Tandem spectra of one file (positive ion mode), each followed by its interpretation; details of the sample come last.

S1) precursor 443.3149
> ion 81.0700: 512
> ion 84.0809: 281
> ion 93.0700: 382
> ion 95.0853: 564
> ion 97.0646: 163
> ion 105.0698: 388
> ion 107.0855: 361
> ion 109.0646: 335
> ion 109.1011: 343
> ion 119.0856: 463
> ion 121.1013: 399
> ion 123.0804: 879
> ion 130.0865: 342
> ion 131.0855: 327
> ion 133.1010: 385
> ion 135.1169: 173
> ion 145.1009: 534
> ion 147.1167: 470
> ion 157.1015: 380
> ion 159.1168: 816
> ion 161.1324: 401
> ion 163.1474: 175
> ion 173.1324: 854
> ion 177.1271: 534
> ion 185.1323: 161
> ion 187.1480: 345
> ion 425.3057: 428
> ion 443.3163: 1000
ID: Mass differences fit H2O to 425.3057. Fragments with one fitting formula: 173.1324 C13H17+, 159.1168 C12H15+, 145.1009 C11H13+, 123.0804 C8H11O+, 95.0853 C7H11+. Formula: undetermined. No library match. Eluted at 4.2 min.

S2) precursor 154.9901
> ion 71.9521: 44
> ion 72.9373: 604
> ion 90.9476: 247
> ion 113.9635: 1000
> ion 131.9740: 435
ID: Reads as inorganic or metal-containing ion. Eluted at 4.1 min.

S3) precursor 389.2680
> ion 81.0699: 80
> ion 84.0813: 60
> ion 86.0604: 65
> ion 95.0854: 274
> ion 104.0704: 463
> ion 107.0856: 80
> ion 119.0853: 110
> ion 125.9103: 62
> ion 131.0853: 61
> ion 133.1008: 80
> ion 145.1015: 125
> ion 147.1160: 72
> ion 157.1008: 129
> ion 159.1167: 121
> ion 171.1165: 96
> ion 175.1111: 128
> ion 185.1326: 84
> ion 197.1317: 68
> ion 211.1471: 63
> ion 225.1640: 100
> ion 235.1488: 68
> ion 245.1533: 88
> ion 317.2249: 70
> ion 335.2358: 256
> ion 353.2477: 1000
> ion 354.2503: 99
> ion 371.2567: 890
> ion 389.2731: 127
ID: Mass differences fit H2O to 371.2567, 2 H2O to 353.2477, 3 H2O to 335.2358. Ion formula probably C24H37O4+. Eluted at 3.9 min.

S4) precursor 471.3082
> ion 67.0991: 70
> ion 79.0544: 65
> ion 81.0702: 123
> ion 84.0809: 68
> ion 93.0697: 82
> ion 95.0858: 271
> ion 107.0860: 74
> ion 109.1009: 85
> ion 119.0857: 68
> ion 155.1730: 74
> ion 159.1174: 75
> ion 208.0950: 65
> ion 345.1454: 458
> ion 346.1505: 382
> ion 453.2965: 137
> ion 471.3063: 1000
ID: Fragments with one fitting formula: 109.1009 C8H13+, 107.0860 C8H11+, 95.0858 C7H11+, 93.0697 C7H9+, 81.0702 C6H9+. Formula: undetermined. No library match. Eluted at 4.0 min.

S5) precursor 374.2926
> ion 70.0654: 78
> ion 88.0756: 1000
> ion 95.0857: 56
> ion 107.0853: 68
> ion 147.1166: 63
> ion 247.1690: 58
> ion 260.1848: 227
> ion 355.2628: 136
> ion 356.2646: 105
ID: Fragments with one fitting formula: 147.1166 C11H15+, 107.0853 C8H11+, 95.0857 C7H11+, 88.0756 C4H10NO+, 70.0654 C4H8N+. Formula: undetermined. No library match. Eluted at 4.0 min.

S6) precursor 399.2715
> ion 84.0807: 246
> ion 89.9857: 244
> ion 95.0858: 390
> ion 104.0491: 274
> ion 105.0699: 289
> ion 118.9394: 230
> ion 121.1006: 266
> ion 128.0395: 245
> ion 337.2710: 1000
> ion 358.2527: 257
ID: Fragments with one fitting formula: 121.1006 C9H13+, 105.0699 C8H9+, 104.0491 C7H6N+, 95.0858 C7H11+, 84.0807 C5H10N+. Formula: undetermined. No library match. Eluted at 4.0 min.

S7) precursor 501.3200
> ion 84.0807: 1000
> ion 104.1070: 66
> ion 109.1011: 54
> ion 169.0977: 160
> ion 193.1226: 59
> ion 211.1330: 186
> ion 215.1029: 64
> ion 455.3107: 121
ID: Fragments with one fitting formula: 109.1011 C8H13+, 104.1070 C5H14NO+, 84.0807 C5H10N+. Formula: undetermined. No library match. Eluted at 4.1 min.

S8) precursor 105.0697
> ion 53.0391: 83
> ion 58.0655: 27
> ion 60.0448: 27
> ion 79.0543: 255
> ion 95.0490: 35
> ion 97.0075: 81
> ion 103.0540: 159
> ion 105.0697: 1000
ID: The ion is C8H9+. This scan alone may not settle the call. Eluted at 4.1 min.
Structure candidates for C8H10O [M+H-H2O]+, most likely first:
- 1-Phenylethanol, CC(O)c1ccccc1: 0.30
- 2-Phenylethanol, OCCc1ccccc1: 0.08
- other: 0.62

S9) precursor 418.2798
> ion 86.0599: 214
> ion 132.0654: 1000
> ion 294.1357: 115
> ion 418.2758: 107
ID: Ion formula probably C21H40NO7+. This scan alone may not settle the call. Eluted at 3.9 min.

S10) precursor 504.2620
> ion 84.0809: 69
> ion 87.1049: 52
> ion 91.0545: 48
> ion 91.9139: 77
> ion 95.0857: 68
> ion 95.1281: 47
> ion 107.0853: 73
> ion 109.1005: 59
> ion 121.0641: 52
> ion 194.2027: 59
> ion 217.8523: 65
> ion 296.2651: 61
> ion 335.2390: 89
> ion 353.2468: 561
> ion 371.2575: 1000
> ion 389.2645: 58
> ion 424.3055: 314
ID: Mass differences fit SO3 to 424.3055. Ion formula probably C24H42NO8S+. Much of the strong signal is not assigned to this ion. Eluted at 4.2 min.

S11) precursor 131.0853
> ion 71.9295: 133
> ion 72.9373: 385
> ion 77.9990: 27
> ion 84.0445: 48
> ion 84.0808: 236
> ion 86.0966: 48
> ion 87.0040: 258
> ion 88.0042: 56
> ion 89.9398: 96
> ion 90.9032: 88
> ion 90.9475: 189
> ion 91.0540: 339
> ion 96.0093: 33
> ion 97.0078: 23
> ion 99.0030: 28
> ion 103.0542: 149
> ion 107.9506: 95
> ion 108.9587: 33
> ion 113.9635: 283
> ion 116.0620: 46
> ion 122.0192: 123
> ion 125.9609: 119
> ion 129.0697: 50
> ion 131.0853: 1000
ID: Mass differences fit C2H4 to 103.0542. Fragments with one fitting formula: 129.0697 C10H9+, 103.0542 C8H7+, 91.0540 C7H7+. Formula: undetermined. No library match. Eluted at 4.1 min.

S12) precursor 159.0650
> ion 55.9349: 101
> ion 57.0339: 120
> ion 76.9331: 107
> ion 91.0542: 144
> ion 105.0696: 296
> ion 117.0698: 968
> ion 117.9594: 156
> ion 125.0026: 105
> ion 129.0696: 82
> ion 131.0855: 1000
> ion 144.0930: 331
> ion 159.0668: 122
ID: Ion formula probably C7H11O4+. This scan alone may not settle the call. Eluted at 4.2 min.

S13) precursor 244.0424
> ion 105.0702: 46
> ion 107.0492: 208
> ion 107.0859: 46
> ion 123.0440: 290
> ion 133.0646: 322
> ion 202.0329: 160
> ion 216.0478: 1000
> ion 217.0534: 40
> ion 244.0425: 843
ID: Mass differences fit CO to 216.0478, C2H2O to 202.0329. Ion formula probably C13H10NO2S+. Eluted at 4.2 min.

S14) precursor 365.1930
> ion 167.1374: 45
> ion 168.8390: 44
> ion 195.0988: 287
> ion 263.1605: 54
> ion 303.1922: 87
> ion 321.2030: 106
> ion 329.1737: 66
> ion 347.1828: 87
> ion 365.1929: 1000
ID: Mass differences fit H2O to 347.1828, CO2 to 321.2030. Ion formula probably C18H30NaO6+. Eluted at 4.1 min.

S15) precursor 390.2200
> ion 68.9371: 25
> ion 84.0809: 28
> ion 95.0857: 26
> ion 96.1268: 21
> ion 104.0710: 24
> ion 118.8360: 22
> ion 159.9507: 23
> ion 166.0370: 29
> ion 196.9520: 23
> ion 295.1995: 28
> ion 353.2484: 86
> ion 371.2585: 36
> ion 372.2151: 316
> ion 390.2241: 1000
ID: Fragments with one fitting formula: 104.0710 C4H10NO2+, 95.0857 C7H11+, 84.0809 C5H10N+. Formula: undetermined. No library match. Eluted at 4.1 min.

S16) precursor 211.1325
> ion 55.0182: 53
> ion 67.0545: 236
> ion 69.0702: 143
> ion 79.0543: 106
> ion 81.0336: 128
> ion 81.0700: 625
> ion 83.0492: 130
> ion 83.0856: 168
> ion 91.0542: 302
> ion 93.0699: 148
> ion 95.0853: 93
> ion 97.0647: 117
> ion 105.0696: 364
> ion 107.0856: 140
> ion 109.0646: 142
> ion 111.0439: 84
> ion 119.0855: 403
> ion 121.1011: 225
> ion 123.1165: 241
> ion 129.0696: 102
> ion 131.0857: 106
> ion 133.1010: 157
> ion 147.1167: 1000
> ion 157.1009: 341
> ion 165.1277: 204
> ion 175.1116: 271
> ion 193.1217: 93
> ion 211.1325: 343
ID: Mass differences fit 2 H2O to 175.1116, CH2O2 to 165.1277, 3 H2O to 157.1009, CH2O2 + H2O to 147.1167. Tentatively the lipid FA 12:2;O2 (C12H20O4, [M+H-H2O]+). Eluted at 4.0 min.

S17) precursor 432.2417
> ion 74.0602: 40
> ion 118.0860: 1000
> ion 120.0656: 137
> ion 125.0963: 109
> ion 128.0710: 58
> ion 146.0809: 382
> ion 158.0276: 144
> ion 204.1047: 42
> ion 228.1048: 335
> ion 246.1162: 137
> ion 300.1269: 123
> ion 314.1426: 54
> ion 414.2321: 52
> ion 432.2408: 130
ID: Ion formula probably C21H38NO6S+. This spectrum alone may not be enough to confirm it. Eluted at 4.0 min.

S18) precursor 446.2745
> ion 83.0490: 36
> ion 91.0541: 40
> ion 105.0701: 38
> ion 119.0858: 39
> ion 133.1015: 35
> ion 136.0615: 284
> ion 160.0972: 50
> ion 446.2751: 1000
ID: Ion formula probably C23H36N5O4+. This ion alone may not settle the call. Eluted at 4.1 min.

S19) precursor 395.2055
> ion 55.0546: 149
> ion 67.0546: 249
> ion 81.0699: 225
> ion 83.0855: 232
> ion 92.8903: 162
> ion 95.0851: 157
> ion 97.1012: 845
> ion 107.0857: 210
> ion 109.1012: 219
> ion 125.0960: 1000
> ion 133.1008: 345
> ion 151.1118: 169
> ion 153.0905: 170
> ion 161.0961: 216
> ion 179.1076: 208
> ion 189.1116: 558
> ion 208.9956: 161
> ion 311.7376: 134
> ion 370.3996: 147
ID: Ion formula probably C21H31O7+. Eluted at 4.1 min.

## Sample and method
Source: Mus musculus
MS platform: Q Exactive
Method: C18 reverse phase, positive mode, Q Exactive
Material: stool
Treatment: BBS (control)
Latitude and longitude as deposited: 42.06 N, 87.67 W
Time: post stress
Extract: methanol-water (1:1)
Strain: C57BL/6N
Sleep: sleep deprivation
Dataset: ONR Primary - Stool
Tags: sleep, GNPS, ONR, Stool, Metabolomics
